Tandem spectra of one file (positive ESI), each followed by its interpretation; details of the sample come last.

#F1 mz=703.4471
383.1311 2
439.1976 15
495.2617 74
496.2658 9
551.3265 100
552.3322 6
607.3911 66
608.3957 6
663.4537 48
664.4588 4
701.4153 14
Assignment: Ion formula probably C42H65NaO5P+. tR 8.5 min.
Annotated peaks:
- 663.4537: C42H64O4P+ (loss of HNaO)
- 607.3911: C38H56O4P+ (loss of C4H9NaO)
- 551.3265: C32H49NaO4P+
- 495.2617: C28H41NaO4P+

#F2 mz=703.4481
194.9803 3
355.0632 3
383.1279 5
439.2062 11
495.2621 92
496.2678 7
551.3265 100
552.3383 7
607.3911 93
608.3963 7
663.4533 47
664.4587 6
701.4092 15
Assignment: Ion formula probably C42H65NaO5P+. tR 8.5 min.
Annotated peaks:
- 607.3911: C38H56O4P+ (loss of C4H9NaO)
- 495.2621: C28H41NaO4P+

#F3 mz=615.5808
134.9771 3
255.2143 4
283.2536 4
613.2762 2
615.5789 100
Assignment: Ion formula probably C38H76N2NaO2+. This scan alone may not settle the call. tR 8.8 min.

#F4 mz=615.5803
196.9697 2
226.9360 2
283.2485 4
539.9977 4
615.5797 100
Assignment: Ion formula probably C38H76N2NaO2+. This scan alone may not settle the call. tR 8.9 min.

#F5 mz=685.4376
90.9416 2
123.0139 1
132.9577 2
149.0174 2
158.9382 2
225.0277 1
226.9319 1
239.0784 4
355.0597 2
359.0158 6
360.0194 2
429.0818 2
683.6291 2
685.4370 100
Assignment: Ion formula probably C42H63NaO4P+. Another ion of the same compound would help confirm this. tR 8.9 min.

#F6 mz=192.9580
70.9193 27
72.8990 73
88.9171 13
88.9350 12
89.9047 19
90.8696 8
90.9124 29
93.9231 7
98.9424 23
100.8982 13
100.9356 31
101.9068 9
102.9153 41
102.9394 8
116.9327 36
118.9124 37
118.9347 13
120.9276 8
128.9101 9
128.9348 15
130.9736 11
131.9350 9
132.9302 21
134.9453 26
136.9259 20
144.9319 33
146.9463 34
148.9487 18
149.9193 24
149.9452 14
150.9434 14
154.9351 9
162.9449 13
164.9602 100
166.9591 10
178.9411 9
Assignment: Reads as inorganic or metal-containing ion. tR 9.5 min.

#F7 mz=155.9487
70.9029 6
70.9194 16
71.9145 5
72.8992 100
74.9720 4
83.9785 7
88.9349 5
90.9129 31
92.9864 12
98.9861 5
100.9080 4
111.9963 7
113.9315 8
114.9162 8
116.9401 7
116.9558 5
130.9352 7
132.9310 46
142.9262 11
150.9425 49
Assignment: Reads as inorganic or metal-containing ion. tR 9.5 min.

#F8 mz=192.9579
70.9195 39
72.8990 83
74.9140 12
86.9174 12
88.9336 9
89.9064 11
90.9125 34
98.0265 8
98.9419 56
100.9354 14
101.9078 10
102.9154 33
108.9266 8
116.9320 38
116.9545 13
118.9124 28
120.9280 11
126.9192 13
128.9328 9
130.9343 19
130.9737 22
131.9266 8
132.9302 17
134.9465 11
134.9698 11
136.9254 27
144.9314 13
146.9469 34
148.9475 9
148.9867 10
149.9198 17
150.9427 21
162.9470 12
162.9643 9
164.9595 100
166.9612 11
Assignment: Reads as inorganic or metal-containing ion. tR 9.5 min.

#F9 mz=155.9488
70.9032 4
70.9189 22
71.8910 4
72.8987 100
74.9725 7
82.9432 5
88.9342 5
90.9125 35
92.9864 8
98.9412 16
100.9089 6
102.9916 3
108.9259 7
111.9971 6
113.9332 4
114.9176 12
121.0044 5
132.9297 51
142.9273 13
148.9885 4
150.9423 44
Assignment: Reads as inorganic or metal-containing ion. tR 9.5 min.

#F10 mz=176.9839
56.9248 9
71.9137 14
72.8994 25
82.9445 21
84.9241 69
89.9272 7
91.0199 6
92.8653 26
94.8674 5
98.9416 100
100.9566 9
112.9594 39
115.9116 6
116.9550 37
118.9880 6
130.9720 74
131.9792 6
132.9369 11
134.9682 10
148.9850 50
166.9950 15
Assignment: Reads as inorganic or metal-containing ion. tR 9.5 min.

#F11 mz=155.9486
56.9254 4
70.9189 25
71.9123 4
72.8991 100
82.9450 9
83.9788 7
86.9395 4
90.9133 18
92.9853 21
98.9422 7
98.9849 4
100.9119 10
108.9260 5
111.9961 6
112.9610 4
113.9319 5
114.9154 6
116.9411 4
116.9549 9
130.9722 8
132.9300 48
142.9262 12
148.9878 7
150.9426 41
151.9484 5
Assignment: Reads as inorganic or metal-containing ion. tR 9.5 min.

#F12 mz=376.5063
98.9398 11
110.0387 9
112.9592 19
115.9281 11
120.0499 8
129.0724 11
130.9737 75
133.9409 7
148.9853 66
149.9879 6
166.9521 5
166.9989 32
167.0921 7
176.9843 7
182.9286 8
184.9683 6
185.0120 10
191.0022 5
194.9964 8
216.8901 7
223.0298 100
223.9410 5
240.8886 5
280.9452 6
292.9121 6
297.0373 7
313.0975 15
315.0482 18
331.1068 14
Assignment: Reads as inorganic or metal-containing ion. This scan alone may not settle the call. tR 9.5 min.

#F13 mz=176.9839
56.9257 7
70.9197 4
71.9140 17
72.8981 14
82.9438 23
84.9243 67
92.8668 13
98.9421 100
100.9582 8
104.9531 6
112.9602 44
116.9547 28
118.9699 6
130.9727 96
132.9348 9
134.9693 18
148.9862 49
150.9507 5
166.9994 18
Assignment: Reads as inorganic or metal-containing ion. tR 9.5 min.

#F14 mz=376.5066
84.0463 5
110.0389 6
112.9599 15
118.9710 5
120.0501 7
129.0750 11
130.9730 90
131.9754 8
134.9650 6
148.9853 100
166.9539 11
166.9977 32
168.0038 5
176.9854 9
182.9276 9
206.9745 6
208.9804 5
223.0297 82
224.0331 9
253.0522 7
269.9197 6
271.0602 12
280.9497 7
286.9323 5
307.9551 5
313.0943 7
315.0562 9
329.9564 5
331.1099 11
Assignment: Reads as inorganic or metal-containing ion. This scan alone may not settle the call. tR 9.5 min.

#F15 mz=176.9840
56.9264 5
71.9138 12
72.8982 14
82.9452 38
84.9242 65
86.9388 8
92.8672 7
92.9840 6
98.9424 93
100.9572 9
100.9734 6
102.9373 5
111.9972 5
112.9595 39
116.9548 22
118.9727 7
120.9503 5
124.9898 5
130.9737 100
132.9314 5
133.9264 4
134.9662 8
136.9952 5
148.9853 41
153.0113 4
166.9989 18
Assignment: Reads as inorganic or metal-containing ion. tR 9.6 min.

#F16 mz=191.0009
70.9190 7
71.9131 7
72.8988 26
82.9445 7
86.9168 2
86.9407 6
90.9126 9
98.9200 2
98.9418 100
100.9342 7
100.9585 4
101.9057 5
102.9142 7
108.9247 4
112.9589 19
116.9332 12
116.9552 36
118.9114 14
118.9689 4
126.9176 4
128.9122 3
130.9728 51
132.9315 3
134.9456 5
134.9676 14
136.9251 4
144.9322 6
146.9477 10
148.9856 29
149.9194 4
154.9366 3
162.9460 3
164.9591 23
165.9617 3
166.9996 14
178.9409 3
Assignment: Reads as inorganic or metal-containing ion. tR 9.6 min.

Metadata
Organism listed for the study: Skin microbe isolates
MS platform: impact HD
Preparation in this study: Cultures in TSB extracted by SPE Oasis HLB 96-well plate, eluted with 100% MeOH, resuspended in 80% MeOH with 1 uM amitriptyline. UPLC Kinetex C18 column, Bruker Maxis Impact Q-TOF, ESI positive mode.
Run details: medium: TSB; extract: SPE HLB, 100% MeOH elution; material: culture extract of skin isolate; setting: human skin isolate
Dataset: Human Skin Microbiome Isolates
